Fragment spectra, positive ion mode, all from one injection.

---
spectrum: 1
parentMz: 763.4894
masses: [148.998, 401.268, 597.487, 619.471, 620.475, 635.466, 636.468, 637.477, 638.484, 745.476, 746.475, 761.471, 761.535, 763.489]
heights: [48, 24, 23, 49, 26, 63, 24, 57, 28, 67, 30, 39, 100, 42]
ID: Not annotated. Retention time: 11.3 min.

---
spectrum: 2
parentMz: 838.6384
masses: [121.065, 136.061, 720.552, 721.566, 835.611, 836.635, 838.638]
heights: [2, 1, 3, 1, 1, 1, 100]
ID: A weak lead: HexCer 40:1;O4, C46H89NO10, [M+Na]+. Retention time: 11.3 min.
Peaks:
  m/z 136.061 C4H10NO4+
  m/z 121.065 C8H9O+

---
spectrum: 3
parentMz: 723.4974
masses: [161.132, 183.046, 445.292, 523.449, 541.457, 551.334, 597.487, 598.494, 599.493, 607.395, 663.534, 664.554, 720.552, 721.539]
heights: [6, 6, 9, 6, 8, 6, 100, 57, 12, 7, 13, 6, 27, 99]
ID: Ion formula C41H72O8P+; adduct and structure open. Retention time: 11.3 min.

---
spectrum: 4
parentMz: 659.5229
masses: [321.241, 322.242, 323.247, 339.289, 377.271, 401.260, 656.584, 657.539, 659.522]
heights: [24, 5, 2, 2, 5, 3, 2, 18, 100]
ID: Ion formula C39H72NaO6+; adduct and structure open. A better scan would help confirm this. Retention time: 11.4 min.

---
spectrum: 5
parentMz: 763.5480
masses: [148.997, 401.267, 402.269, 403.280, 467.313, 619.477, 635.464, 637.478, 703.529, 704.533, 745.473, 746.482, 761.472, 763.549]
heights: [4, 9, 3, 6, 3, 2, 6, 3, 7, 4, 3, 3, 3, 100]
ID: Tentative composition C46H76NaO7+. Retention time: 11.4 min.

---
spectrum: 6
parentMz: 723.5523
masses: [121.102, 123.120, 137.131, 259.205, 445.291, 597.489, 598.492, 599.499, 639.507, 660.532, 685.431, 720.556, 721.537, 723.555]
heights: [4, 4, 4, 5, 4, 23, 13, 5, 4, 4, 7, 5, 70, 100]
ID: Ranked ion formulas (unconfirmed): C41H75N2O8+ (66% of fragment height). Retention time: 11.5 min.

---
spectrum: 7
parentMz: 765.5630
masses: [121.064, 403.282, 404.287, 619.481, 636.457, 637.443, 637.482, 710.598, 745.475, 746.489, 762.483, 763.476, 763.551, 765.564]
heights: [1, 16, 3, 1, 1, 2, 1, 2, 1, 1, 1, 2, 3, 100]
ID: Tentative composition C46H78NaO7+. Retention time: 11.6 min.
Peaks:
  m/z 765.564 precursor
  m/z 637.443 C38H62NaO6+
  m/z 403.282 C23H40NaO4+

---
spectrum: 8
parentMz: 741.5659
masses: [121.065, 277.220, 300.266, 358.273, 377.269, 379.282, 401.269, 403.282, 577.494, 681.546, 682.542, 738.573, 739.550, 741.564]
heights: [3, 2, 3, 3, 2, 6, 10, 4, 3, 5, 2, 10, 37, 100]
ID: Losses from the precursor: C2H4O2 to 681.546. By mass alone: 121.065 C8H9O+. Retention time: 11.7 min.

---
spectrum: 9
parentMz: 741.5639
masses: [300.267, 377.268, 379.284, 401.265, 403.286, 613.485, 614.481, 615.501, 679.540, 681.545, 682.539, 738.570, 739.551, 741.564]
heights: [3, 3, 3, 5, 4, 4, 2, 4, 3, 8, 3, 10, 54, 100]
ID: Losses from the precursor: C2H4O2 to 681.545. Ranked ion formulas (unconfirmed): C41H77N2O9+ (87% of fragment height). Retention time: 11.7 min.

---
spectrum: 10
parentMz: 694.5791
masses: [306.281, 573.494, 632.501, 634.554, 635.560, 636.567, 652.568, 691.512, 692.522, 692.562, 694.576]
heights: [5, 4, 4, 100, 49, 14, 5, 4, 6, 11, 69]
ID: Likely inorganic or metal-containing ion. Retention time: 11.9 min.

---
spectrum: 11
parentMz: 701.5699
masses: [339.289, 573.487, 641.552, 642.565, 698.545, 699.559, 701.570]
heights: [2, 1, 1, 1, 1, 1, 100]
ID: Losses from the precursor: C2H4O2 to 641.552. Ranked ion formulas (unconfirmed): C44H77O6+ (76% of fragment height). Retention time: 11.9 min.

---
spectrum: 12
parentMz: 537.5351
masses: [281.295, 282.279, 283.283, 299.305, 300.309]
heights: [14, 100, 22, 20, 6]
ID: [M+H]+ of C34H68N2O2; a weak lead is N-[2-(hexadecanoylamino)ethyl]hexadecanamide, CCCCCCCCCCCCCCCC(=O)NCCNC(=O)CCCCCCCCCCCCCCC or something close to it. Class: Fatty Acyls. Retention time: 12.0 min.
Peaks:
  m/z 299.305 C18H39N2O+
  m/z 282.279 C18H36NO+
  m/z 281.295 C18H37N2+
Possible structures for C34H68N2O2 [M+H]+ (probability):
  N-[2-(hexadecanoylamino)ethyl]hexadecanamide, CCCCCCCCCCCCCCCC(=O)NCCNC(=O)CCCCCCCCCCCCCCC (0.68)
  other (0.32)

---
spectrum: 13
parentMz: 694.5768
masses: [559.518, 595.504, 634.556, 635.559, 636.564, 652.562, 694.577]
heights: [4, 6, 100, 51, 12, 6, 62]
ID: Likely inorganic or metal-containing ion. Retention time: 12.0 min.

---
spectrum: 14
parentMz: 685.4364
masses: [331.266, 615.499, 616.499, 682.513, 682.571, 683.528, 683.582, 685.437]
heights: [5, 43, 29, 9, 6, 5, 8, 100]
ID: Tentative composition C42H63NaO4P+. Another ion of the same compound would help confirm this. Retention time: 12.0 min.

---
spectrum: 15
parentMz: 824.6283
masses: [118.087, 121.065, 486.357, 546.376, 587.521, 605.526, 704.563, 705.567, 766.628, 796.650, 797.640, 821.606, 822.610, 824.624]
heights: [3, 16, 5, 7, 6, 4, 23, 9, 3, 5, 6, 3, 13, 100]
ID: By mass alone: 121.065 C8H9O+, 118.087 C5H12NO2+. Retention time: 12.2 min.

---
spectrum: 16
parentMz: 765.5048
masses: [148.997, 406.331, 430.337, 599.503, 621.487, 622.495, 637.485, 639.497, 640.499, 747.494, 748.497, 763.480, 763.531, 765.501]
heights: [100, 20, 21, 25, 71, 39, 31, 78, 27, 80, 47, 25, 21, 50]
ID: Losses from the precursor: H2O to 747.494. Retention time: 12.2 min.

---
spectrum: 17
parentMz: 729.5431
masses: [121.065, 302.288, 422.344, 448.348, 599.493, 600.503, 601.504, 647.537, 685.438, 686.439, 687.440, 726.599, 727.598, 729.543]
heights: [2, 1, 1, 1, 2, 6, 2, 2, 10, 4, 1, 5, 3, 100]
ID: Tentative composition C41H78O8P+. Another ion of the same compound would help confirm this. Retention time: 12.4 min.

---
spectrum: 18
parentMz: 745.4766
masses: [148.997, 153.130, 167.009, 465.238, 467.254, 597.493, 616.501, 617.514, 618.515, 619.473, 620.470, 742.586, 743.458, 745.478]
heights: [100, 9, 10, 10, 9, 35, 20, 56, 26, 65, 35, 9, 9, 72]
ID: C41H71NaO8P+; most likely C41H71O8P as [M+Na]+. No structure assigned. Retention time: 12.7 min.

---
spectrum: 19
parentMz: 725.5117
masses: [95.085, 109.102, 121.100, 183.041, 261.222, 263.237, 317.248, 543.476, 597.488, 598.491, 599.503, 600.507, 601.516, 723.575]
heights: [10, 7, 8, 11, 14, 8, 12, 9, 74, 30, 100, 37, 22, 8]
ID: [M+H]+ of C41H73O8P; a weak lead is CCCCCC=CCC=CCCCCCCCC(=O)OCC(COP(=O)(O)OCC)OC(=O)CCCCCCCC=CCC=CCCCCC or something close to it. Retention time: 12.7 min.
Peaks:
  m/z 599.503 C39H67O4+
  m/z 543.476 C36H63O3+
  m/z 317.248 C21H33O2+
  m/z 263.237 C18H31O+
  m/z 261.222 C18H29O+
  m/z 109.102 C8H13+
  m/z 95.085 C7H11+
Possible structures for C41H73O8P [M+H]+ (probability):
  CCCCCC=CCC=CCCCCCCCC(=O)OCC(COP(=O)(O)OCC)OC(=O)CCCCCCCC=CCC=CCCCCC (0.60)
  CCC=CCC=CCC=CCCCCCCCCCC(=O)OC(COC(=O)CCCCCCCC=CCCCCCC)COP(=O)(O)OCC (0.10)
  other (0.30)

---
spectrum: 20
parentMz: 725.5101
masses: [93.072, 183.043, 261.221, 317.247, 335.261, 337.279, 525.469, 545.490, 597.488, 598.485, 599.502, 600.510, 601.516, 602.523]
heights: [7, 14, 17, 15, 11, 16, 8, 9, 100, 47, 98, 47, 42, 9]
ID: Ion formula C41H74O8P+; adduct and structure open. Retention time: 12.7 min.

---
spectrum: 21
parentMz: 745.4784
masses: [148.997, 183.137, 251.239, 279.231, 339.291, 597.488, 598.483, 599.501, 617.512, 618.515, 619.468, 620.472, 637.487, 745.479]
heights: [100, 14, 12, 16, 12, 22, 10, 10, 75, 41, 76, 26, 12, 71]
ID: C41H71NaO8P+; most likely C41H71O8P as [M+Na]+. No structure assigned. Class: Glycerophospholipids. Retention time: 12.8 min.
Peaks:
  m/z 745.479 precursor
  m/z 637.487 C41H65O5+
  m/z 599.501 C37H68NaO4+
  m/z 339.291 C21H39O3+
  m/z 148.997 C2H7NaO4P+
Possible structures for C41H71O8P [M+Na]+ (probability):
  CCC=CCC=CCC=CCCCCCCCC(=O)OC(COC(=O)CCCCCCCC=CCC=CCCCCC)COP(=O)(O)OCC (0.19)
  CCC=CCC=CCC=CCCCCCCCCCC(=O)OC(COC(=O)CCCCCCCC=CCC=CCCC)COP(=O)(O)OCC (0.16)
  CCC=CCC=CCC=CCC=CCCC(=O)OC(COC(=O)CCCCCCCCCC=CCCCCCCCC)COP(=O)(O)OCC (0.04)
  other (0.61)

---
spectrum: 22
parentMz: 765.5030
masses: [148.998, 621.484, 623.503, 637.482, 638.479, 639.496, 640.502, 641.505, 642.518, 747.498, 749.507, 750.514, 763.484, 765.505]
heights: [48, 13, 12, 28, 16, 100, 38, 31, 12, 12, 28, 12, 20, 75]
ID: Tentative composition C41H75NaO9P+. Another ion of the same compound would help confirm this. Retention time: 12.8 min.
Peaks:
  m/z 765.505 precursor
  m/z 642.518 C39H71NaO5+•
  m/z 641.505 C39H71NaO3P+
  m/z 148.998 C2H7NaO4P+

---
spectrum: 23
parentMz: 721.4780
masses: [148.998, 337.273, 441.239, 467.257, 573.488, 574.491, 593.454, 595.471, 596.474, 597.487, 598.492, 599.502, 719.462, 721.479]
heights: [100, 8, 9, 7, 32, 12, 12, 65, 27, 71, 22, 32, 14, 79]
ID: C39H71NaO8P+; most likely C39H71O8P as [M+Na]+. No structure assigned. Retention time: 12.8 min.
Peaks:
  m/z 721.479 precursor
  m/z 599.502 C37H68NaO4+
  m/z 597.487 C37H66NaO4+
  m/z 467.257 C25H40O6P+
  m/z 441.239 C21H39NaO6P+
  m/z 337.273 C19H38NaO3+
  m/z 148.998 C2H7NaO4P+
Possible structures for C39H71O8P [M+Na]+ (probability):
  CCC=CCC=CCC=CCCCCCCCC(=O)OC(COC(=O)CCCCCCCCCCCCCCC)COP(=O)(O)OCC (0.30)
  CCC=CCC=CCC=CCCCCCCCCCC(=O)OC(COC(=O)CCCCCCCCCCCCC)COP(=O)(O)OCC (0.07)
  CCCC=CCC=CCCCCCCCC(=O)OC(COC(=O)CCCCCCCC=CCCCCCCCC)COP(=O)(O)OCC (0.04)
  other (0.59)

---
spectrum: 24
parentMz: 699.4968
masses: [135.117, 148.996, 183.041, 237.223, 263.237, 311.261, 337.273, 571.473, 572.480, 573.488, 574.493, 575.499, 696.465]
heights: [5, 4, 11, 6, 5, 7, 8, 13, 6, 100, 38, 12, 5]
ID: [M+H]+ of C39H71O8P; a weak lead is CCC=CCC=CCC=CCCCCCCCC(=O)OC(COC(=O)CCCCCCCCCCCCCCC)COP(=O)(O)OCC or something close to it. Class: Glycerophospholipids. Retention time: 12.8 min.
Peaks:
  m/z 573.488 C37H65O4+
  m/z 571.473 C37H63O4+
  m/z 337.273 C21H37O3+
  m/z 263.237 C18H31O+
  m/z 237.223 C16H29O+
  m/z 183.041 C5H12O5P+
  m/z 135.117 C10H15+
Possible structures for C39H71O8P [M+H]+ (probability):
  CCC=CCC=CCC=CCCCCCCCC(=O)OC(COC(=O)CCCCCCCCCCCCCCC)COP(=O)(O)OCC (0.65)
  CCC=CCC=CCC=CCCCCCCCC(=O)OCC(COP(=O)(O)OCC)OC(=O)CCCCCCCCCCCCCCC (in silico) (0.04)
  other (0.31)

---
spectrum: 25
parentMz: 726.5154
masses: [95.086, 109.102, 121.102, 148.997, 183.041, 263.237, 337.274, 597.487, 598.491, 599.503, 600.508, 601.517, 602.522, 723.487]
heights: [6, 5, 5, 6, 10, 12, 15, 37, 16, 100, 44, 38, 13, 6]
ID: Ion formula C41H74O8P+; adduct and structure open. The selected precursor is its M+1 isotope peak. Retention time: 12.9 min.

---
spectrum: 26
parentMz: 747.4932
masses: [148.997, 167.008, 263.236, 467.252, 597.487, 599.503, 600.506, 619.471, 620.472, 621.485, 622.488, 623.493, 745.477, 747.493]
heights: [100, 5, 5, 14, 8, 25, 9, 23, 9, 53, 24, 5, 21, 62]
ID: [M+Na]+ of C41H73O8P; a weak lead is CCCCCC=CCC=CCCCCCCCC(=O)OCC(COP(=O)(O)OCC)OC(=O)CCCCCCCC=CCC=CCCCCC or something close to it. Class: Glycerophospholipids. Retention time: 12.9 min.
Peaks:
  m/z 747.493 precursor
  m/z 467.252 C23H41NaO6P+
  m/z 263.236 C18H31O+
  m/z 167.008 C2H9NaO5P+
  m/z 148.997 C2H7NaO4P+
Possible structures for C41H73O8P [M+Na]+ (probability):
  CCCCCC=CCC=CCCCCCCCC(=O)OCC(COP(=O)(O)OCC)OC(=O)CCCCCCCC=CCC=CCCCCC (0.51)
  CCCC=CCC=CCCCCCCCC(=O)OCC(COP(=O)(O)OCC)OC(=O)CCCCCCCCCC=CCC=CCCCCC (0.07)
  CCCCC=CCC=CCCCCCCCC(=O)OCC(COP(=O)(O)OCC)OC(=O)CCCCCCCC=CCC=CCCCCCC (0.03)
  other (0.39)

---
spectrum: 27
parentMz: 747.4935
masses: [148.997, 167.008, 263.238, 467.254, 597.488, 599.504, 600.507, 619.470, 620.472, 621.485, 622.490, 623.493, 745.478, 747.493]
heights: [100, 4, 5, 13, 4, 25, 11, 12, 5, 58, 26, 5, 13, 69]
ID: [M+Na]+ of C41H73O8P; a weak lead is CCCCCC=CCC=CCCCCCCCC(=O)OCC(COP(=O)(O)OCC)OC(=O)CCCCCCCC=CCC=CCCCCC or something close to it. Class: Glycerophospholipids. Retention time: 12.9 min.
Peaks:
  m/z 747.493 precursor
  m/z 467.254 C23H41NaO6P+
  m/z 263.238 C18H31O+
  m/z 167.008 C2H9NaO5P+
  m/z 148.997 C2H7NaO4P+
Possible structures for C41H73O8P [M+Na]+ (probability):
  CCCCCC=CCC=CCCCCCCCC(=O)OCC(COP(=O)(O)OCC)OC(=O)CCCCCCCC=CCC=CCCCCC (0.52)
  CCCC=CCC=CCCCCCCCC(=O)OCC(COP(=O)(O)OCC)OC(=O)CCCCCCCCCC=CCC=CCCCCC (0.07)
  CCCCC=CCC=CCCCCCCCC(=O)OCC(COP(=O)(O)OCC)OC(=O)CCCCCCCC=CCC=CCCCCCC (0.03)
  other (0.38)

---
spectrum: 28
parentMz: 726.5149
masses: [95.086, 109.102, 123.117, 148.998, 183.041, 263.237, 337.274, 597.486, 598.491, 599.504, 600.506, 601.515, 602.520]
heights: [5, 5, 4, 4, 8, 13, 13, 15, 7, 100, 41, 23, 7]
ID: [M+H]+ of C41H73O8P; a weak lead is CCC=CCC=CCC=CCCCCCC(=O)OC(COC(=O)CCCCCCCCCC=CCCCCCCCC)COP(=O)(O)OCC or something close to it. The selected precursor is its M+1 isotope peak. Retention time: 12.9 min.

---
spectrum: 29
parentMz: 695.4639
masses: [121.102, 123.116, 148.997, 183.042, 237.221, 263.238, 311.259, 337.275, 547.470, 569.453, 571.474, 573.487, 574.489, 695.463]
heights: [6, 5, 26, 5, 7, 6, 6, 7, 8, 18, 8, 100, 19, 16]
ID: Tentative composition C37H69NaO8P+. Retention time: 12.9 min.
Peaks:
  m/z 695.463 precursor
  m/z 573.487 C35H66NaO4+
  m/z 547.470 C33H64NaO4+
  m/z 337.275 C21H37O3+
  m/z 311.259 C19H35O3+
  m/z 263.238 C18H31O+
  m/z 237.221 C16H29O+
  m/z 148.997 C2H7NaO4P+
  m/z 121.102 C9H13+
Possible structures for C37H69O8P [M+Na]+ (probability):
  CCCCCCC=CCCCCCCCC(=O)OCC(COP(=O)(O)OCC)OC(=O)CCCCCCCC=CCCCCCC (0.11)
  other (0.89)

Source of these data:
Source given for the study: food metagenome
Mass spectrometer: maXis
Method: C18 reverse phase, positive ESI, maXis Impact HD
Extract: ethanol-water
Material: food
Project: GFOP - Food - Plate1-26;28
